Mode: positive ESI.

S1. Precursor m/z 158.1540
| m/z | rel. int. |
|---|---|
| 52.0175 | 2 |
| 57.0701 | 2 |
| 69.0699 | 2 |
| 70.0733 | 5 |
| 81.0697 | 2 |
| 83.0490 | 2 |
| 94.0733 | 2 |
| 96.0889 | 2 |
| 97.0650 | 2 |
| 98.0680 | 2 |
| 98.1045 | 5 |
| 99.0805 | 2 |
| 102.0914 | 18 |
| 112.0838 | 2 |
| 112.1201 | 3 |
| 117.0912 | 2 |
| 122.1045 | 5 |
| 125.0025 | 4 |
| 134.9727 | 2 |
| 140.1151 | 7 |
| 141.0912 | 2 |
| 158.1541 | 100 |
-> Tentative composition C9H20NO+. Retention 21.0 min.

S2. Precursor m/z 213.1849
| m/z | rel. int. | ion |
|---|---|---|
| 55.0546 | 24 | C4H7+ |
| 57.0701 | 38 | C4H9+ |
| 69.0700 | 59 | C5H9+ |
| 83.0855 | 60 | C6H11+ |
| 95.0856 | 34 | C7H11+ |
| 97.0648 | 33 | C6H9O+ |
| 97.1012 | 66 | C7H13+ |
| 109.1015 | 31 | C8H13+ |
| 111.0806 | 50 | C7H11O+ |
| 121.1012 | 30 |  |
| 125.0967 | 25 | C8H13O+ (C5H12O lost) |
| 135.1169 | 42 | C10H15+ (C3H10O2 lost) |
| 137.0964 | 32 |  |
| 139.0754 | 36 |  |
| 153.0912 | 42 |  |
| 167.1066 | 25 |  |
| 167.1430 | 29 | C11H19O+ (C2H6O lost) |
| 177.1275 | 31 |  |
| 177.1634 | 48 | C13H21+ (2 H2O lost) |
| 195.1379 | 82 |  |
| 195.1744 | 47 | C13H23O+ (H2O lost) |
| 213.1846 | 100 | precursor |
-> Likely formula C13H24O2 ([M+H]+, ion C13H25O2+). (p = 0.81). Retention 21.0 min.

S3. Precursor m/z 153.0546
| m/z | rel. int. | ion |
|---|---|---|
| 65.0388 | 9 | C5H5+ (C3H4O3 lost) |
| 67.0544 | 4 |  |
| 69.0700 | 4 | C5H9+ (C3O3 lost) |
| 81.0699 | 4 |  |
| 83.0491 | 4 | C5H7O+ (C3H2O2 lost) |
| 93.0336 | 13 | C6H5O+ (C2H4O2 lost) |
| 93.0700 | 15 |  |
| 95.0492 | 4 | C6H7O+ (C2H2O2 lost) |
| 95.0855 | 9 |  |
| 97.0285 | 6 | C5H5O2+ (C3H4O lost) |
| 97.0649 | 12 | C6H9O+ (C2O2 lost) |
| 107.0856 | 18 |  |
| 109.1013 | 17 |  |
| 110.0363 | 6 |  |
| 111.0441 | 100 | C6H7O2+ (C2H2O lost) |
| 111.0805 | 8 |  |
| 121.0284 | 8 | C7H5O2+ (CH4O lost) |
| 125.0598 | 91 | C7H9O2+ (CO lost) |
| 125.0963 | 8 |  |
| 135.0807 | 10 |  |
| 135.1168 | 18 |  |
| 153.0547 | 77 | precursor |
-> Likely formula C8H8O3 ([M+H]+, ion C8H9O3+). (p = 0.74). Retention 21.0 min.

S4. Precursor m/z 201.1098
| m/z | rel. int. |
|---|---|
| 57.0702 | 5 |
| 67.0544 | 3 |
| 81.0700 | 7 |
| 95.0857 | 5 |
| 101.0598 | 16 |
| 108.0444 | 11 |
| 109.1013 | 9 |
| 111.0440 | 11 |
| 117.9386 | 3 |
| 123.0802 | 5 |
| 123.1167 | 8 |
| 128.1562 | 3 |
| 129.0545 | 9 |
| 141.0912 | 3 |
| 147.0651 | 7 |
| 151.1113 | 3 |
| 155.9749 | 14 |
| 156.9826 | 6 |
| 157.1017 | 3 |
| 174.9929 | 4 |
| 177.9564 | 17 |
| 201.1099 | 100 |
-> The ion at 101.0598 would be the monomer if this is a proton-bound dimer. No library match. Formula: undetermined. Small ions: 129.0545 C6H9O3+, 57.0702 C4H9+. Retention 21.0 min.

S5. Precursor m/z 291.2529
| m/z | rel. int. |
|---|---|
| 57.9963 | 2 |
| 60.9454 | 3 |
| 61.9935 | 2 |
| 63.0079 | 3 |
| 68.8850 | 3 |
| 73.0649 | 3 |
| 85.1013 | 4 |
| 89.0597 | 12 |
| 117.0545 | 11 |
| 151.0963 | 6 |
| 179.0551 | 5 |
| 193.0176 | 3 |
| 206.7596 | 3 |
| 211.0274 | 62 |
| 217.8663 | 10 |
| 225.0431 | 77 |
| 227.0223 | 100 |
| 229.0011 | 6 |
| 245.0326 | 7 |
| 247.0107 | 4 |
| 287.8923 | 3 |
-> The ion is C16H35O4+. A better scan would help confirm this. Much of the strong signal is not assigned to this ion. Retention 21.2 min.

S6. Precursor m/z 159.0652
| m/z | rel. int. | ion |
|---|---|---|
| 57.0338 | 35 | C3H5O+ |
| 57.0702 | 9 | C4H9+ |
| 71.0492 | 11 | C4H7O+ (C3H4O3 lost) |
| 81.0699 | 25 | C6H9+ (CH2O4 lost) |
| 85.0285 | 9 | C4H5O2+ (C3H6O2 lost) |
| 89.0599 | 22 | C4H9O2+ (C3H2O2 lost) |
| 90.9768 | 15 |  |
| 95.0856 | 61 |  |
| 97.0652 | 9 | C6H9O+ (CH2O3 lost) |
| 99.0443 | 16 | C5H7O2+ (C2H4O2 lost) |
| 99.0807 | 19 |  |
| 101.0597 | 10 | C5H9O2+ (C2H2O2 lost) |
| 103.0756 | 10 | C5H11O2+ (C2O2 lost) |
| 113.0598 | 10 | C6H9O2+ (CH2O2 lost) |
| 113.0963 | 19 |  |
| 117.0548 | 17 | C5H9O3+ (C2H2O lost) |
| 123.0806 | 20 |  |
| 131.0858 | 12 |  |
| 141.0551 | 6 | C7H9O3+ (H2O lost) |
| 141.0911 | 30 |  |
| 141.1276 | 10 |  |
| 159.0653 | 100 | precursor |
-> The ion is C7H11O4+. May be an in-source fragment. (p = 0.99). Retention 21.3 min.

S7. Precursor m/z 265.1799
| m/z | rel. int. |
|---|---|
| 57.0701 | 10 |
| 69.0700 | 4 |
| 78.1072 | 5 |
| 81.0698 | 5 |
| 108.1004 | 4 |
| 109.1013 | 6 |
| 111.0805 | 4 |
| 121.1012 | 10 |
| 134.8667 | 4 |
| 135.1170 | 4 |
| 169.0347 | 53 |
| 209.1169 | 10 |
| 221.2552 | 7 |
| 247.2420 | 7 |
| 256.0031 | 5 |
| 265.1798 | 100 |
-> Tentative composition C16H25O3+. Retention 21.3 min.

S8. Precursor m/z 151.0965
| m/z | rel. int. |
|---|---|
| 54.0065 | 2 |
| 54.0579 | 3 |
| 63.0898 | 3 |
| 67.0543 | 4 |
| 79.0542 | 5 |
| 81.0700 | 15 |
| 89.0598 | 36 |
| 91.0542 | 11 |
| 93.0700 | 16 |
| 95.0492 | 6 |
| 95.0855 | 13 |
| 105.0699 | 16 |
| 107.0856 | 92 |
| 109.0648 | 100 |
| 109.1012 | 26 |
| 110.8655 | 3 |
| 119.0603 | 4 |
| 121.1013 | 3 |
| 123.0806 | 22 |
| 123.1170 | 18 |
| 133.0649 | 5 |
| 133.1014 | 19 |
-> Likely formula C6H14O4 ([M+H]+, ion C6H15O4+). Much of the strong signal is not assigned to this ion. Retention 21.4 min.

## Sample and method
Mass spectrometer: Q Exactive HF
Preparation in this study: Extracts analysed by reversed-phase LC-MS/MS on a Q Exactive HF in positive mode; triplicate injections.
Run type: pooled QC
Method: positive mode LC-MS/MS, Q Exactive HF
Dataset: DOM Interlab-LCMS 2021 - Lab24
Repository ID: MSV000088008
